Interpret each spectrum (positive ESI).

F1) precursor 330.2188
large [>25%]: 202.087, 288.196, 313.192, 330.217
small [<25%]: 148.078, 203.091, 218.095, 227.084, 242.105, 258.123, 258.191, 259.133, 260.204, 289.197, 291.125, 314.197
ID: Formula candidates: C19H28N3O2+ (score 0.87, explains 50%). The first would be C19H27N3O2 as [M+H]+. If C19H28N3O2+: peaks explained: 313.192 C19H25N2O2+, 288.196 C18H26NO2+, 202.087 C12H12NO2+. Retention 5.5 min.

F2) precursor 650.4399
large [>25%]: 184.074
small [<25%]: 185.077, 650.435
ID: Likely the lipid PC 25:1;O (C33H64NO9P, [M+H]+). (p = 0.82). Retention 8.0 min.
Peaks: m/z 650.435 C33H65NO9P+ (precursor); m/z 184.074 C5H15NO4P+

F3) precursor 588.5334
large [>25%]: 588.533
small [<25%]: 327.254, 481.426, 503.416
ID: The ion is C36H71NNaO3+. Another ion of the same compound would help confirm this. Retention 12.1 min.

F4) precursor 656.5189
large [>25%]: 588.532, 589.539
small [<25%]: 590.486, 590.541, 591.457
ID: Reads as inorganic or metal-containing ion. (p = 0.80). Retention 12.1 min.

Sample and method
Source given for the study: food metagenome
Instrument: maXis
Preparation in this study: Ethanol extraction; C18 reversed-phase UHPLC; Bruker maXis Impact QTOF, positive polarity, LC-MS and LC-MS/MS.
Study design: Untargeted metabolomics of food samples from an Amazonian community along an urbanization gradient, compared with foods from a New York setting. Foods were extracted in ethanol and profiled by LC-MS/MS; no intervention design.
Sample metadata: material: food; extract: ethanol; method: C18 RP-UHPLC, maXis Impact, positive mode; setting: New York food
Study: UrbanizationGradient Foods
Tags: food, amazon
Accession: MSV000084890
